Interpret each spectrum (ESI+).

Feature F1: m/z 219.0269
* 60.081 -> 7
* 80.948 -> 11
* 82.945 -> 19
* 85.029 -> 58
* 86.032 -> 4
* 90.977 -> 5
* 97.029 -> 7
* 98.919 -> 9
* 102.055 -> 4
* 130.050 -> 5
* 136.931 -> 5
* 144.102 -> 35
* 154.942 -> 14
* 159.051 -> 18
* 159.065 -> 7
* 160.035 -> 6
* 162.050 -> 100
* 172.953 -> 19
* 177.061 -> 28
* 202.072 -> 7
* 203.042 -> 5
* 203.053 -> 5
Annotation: Ion formula probably C6H12KO6+. A better scan would help confirm this. Some main peaks are unassigned, so the spectrum may be mixed. tR 17 s.

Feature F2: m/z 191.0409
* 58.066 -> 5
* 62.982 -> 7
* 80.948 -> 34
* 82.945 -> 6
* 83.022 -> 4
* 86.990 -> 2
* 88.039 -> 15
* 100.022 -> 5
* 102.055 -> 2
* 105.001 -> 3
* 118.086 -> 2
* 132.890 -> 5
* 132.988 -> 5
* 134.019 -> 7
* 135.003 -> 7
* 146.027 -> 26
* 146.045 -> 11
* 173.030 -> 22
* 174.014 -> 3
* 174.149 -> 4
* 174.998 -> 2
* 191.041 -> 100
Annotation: Losses from the precursor: H2O to 173.030. By mass alone: 146.045 C5H8NO4+, 88.039 C3H6NO2+. Formula: undetermined. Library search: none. tR 17 s.

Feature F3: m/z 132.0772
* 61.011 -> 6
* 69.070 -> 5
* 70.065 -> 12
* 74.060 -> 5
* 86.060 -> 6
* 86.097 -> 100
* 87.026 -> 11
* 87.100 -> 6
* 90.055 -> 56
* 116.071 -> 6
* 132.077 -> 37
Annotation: Composition C4H10N3O2+; not identified further. Some main peaks are unassigned, so the spectrum may be mixed. tR 19 s.

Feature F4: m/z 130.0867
* 84.045 -> 27 (C4H6NO+)
* 84.081 -> 100 (C5H10N+)
* 85.084 -> 6
* 86.097 -> 10 (C5H12N+)
* 90.055 -> 6 (C3H8NO2+)
* 102.055 -> 4 (C4H8NO2+)
* 130.087 -> 30 (C6H12NO2+ (precursor))
Annotation: Tentatively Pipecolic acid, O=C(O)C1CCCCN1 (C6H11NO2, [M+H]+). Class: Carboxylic acids and derivatives. Confidence 0.68. tR 19 s.
Structure candidates for C6H11NO2 [M+H]+, most likely first: Pipecolic acid, O=C(O)C1CCCCN1: 68% | none of these: 32%

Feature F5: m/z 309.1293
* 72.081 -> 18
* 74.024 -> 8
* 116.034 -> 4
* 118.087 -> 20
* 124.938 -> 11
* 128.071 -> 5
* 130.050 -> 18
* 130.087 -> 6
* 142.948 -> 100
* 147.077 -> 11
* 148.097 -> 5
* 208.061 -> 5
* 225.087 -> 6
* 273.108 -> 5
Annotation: Composition C11H21N2O8+; not identified further. A better scan would help confirm this. Some main peaks are unassigned, so the spectrum may be mixed. tR 19 s.

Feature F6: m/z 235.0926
* 56.050 -> 24 (C3H6N+)
* 102.055 -> 100 (C4H8NO2+ (*CCNCC(=O)O))
* 103.058 -> 5
* 132.066 -> 29 (C5H10NO3+)
* 132.988 -> 9 (C2HN2O5+)
* 160.061 -> 36 (C6H10NO4+ (*CCN(CC(=O)O)CC(=O)O))
* 189.088 -> 21 (C7H13N2O4+)
* 217.082 -> 13 (C8H13N2O5+)
* 235.093 -> 24 (C8H15N2O6+ (precursor))
Annotation: Likely Ethylenediaminetriacetic acid, O=C(O)CNCCN(CC(=O)O)CC(=O)O (C8H14N2O6, [M+H]+). Class: Carboxylic acids and derivatives. Confidence 0.71. tR 21 s.
Structure candidates for C8H14N2O6 [M+H]+, most likely first: Ethylenediaminetriacetic acid, O=C(O)CNCCN(CC(=O)O)CC(=O)O: 71% | none of these: 29%

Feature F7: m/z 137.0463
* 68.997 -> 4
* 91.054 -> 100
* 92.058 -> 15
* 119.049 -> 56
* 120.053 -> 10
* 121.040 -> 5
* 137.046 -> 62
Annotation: Composition C5H5N4O+; not identified further. Some main peaks are unassigned, so the spectrum may be mixed. tR 21 s.

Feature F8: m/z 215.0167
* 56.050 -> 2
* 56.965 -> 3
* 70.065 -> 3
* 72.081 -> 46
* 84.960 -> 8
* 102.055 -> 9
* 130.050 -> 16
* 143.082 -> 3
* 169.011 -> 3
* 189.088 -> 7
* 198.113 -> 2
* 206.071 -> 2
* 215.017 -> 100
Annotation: Ion formula probably C6H8NaO7+. A better scan would help confirm this. tR 21 s.

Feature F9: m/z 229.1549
* 58.066 -> 2 (C3H8N+)
* 60.081 -> 4 (C3H10N+ protonated trimethylamine)
* 70.066 -> 11 (C4H8N+ pyrrolinium (proline/pyrrolidine immonium))
* 98.060 -> 1 (C5H8NO+)
* 114.055 -> 1 (C5H8NO2+)
* 124.076 -> 2 (C7H10NO+)
* 127.033 -> 1
* 142.087 -> 15 (C7H12NO2+)
* 143.090 -> 1
* 170.081 -> 1 (C8H12NO3+)
* 227.114 -> 1
* 229.155 -> 100 (C11H21N2O3+ (precursor))
Annotation: Likely Tmap, CC(C(=O)N1CCCC1C(=O)[O-])[N+](C)(C)C (C11H21N2O3, [M]+). Class: Carboxylic acids and derivatives. Confidence 0.71. tR 21 s.
Structure candidates for C11H20N2O3 [M]+, most likely first: Tmap, CC(C(=O)N1CCCC1C(=O)[O-])[N+](C)(C)C: 71% | none of these: 29%

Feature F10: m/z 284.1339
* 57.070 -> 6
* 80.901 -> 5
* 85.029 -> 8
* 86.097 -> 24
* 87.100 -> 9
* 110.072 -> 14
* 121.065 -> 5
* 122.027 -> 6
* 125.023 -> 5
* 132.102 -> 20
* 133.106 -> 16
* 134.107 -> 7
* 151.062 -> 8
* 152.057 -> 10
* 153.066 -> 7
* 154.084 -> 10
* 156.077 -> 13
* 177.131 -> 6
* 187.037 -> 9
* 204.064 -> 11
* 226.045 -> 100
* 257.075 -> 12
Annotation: By mass alone: 156.077 C6H10N3O2+, 153.066 C7H9N2O2+, 151.062 C6H7N4O+, 132.102 C6H14NO2+, 121.065 C8H9O+, 110.072 C5H8N3+, 86.097 C5H12N+, 57.070 C4H9+. Possible markers: 86.097 (leucine or isoleucine immonium). Formula: undetermined. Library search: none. tR 21 s.

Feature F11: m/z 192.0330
* 58.066 -> 12 (C3H8N+)
* 58.995 -> 8 (C2H3S+)
* 60.045 -> 9 (C2H6NO+)
* 86.060 -> 8 (C4H8NO+)
* 86.097 -> 9
* 86.990 -> 9 (C3H3OS+)
* 88.039 -> 84 (C3H6NO2+)
* 100.022 -> 26 (C4H6NS+)
* 102.055 -> 9 (C4H8NO2+)
* 103.021 -> 17 (C4H7OS+)
* 105.001 -> 13 (C3H5O2S+)
* 111.008 -> 9 (C5H3O3+)
* 115.039 -> 8 (C5H7O3+)
* 116.071 -> 10 (C5H10NO2+)
* 118.050 -> 11 (C4H8NO3+)
* 129.019 -> 71 (C5H5O4+)
* 139.003 -> 30
* 146.027 -> 100 (C5H8NO2S+)
* 146.045 -> 72 (C5H8NO4+)
* 147.031 -> 8
* 157.013 -> 18
* 192.033 -> 7 (C6H10NO4S+ (precursor))
Annotation: C6H10NO4S+; most likely C6H9NO4S as [M+H]+. No structure assigned. Class: Carboxylic acids and derivatives. Confidence 0.87. tR 22 s.
Structure candidates for C6H9NO4S [M+H]+, most likely first: 2-methyl-1,3-thiazolidine-2,4-dicarboxylic acid, CC1(C(=O)O)NC(C(=O)O)CS1: 45% | 2-(carboxymethyl)-1,3-thiazolidine-4-carboxylic acid, O=C(O)CC1NC(C(=O)O)CS1: 16% | thiomorpholine-3,5-dicarboxylic acid, O=C(O)C1CSCC(C(=O)O)N1: 7% | none of these: 32%

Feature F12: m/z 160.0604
* 56.050 -> 14 (C3H6N+)
* 60.045 -> 13 (C2H6NO+)
* 60.081 -> 5 (C3H10N+)
* 74.060 -> 20 (C3H8NO+)
* 86.060 -> 45 (C4H8NO+)
* 88.039 -> 26 (C3H6NO2+)
* 98.060 -> 18 (C5H8NO+)
* 102.055 -> 27 (C4H8NO2+)
* 103.039 -> 7 (C4H7O3+)
* 114.055 -> 32 (C5H8NO2+)
* 118.065 -> 5
* 129.066 -> 46
* 130.050 -> 9 (C5H8NO3+)
* 130.070 -> 5
* 132.066 -> 100 (C5H10NO3+)
* 133.069 -> 6
* 142.087 -> 24
* 160.061 -> 22 (C6H10NO4+ (precursor))
Annotation: Ion formula probably C6H10NO4+. Possibly formed in the source. Confidence 0.69. tR 23 s.

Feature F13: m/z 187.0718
* 56.050 -> 17 (C3H6N+)
* 58.066 -> 12 (C3H8N+)
* 70.065 -> 5 (C4H8N+)
* 102.055 -> 100 (C4H8NO2+)
* 114.055 -> 5 (C5H8NO2+)
* 130.074 -> 4
* 132.066 -> 7 (C5H10NO3+)
* 143.082 -> 15 (C6H11N2O2+)
* 160.061 -> 6 (C6H10NO4+)
* 175.032 -> 4
* 187.072 -> 71 (C7H11N2O4+ (precursor))
Annotation: Ion formula probably C7H11N2O4+. Confidence 0.60. tR 24 s.
Structure candidates for C7H11N2O4 [M]+, most likely first: O=C(O)C[N+]1(CC(=O)O)C=NCC1: 11% | none of these: 89%

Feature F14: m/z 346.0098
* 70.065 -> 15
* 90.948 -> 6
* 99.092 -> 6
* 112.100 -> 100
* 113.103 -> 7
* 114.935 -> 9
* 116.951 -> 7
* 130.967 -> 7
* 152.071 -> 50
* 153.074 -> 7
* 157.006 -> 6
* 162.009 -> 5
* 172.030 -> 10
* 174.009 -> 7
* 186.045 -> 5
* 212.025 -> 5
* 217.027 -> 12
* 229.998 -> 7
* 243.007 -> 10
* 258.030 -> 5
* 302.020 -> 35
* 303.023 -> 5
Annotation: Losses from the precursor: CO2 to 302.020. By mass alone: 99.092 C5H11N2+, 70.065 C4H8N+. Formula: undetermined. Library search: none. tR 24 s.

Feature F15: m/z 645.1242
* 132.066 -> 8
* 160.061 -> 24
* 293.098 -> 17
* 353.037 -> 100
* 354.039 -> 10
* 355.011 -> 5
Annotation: By mass alone: 160.061 C6H10NO4+, 132.066 C5H10NO3+. Formula: undetermined. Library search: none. tR 24 s.

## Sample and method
Source: Homo sapiens
Acquired on: Q Exactive
Study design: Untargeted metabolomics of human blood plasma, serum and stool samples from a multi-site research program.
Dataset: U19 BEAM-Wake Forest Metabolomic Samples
